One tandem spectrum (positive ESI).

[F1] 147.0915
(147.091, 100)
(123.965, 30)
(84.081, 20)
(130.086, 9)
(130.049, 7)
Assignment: Best ion formula, uncertain: C9H11N2+. A better scan would help confirm this. It comes off at 8.1 min.

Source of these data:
Instrument: Q Exactive
Method: iterative inclusion list acquisition
Material: sewage sludge
Title: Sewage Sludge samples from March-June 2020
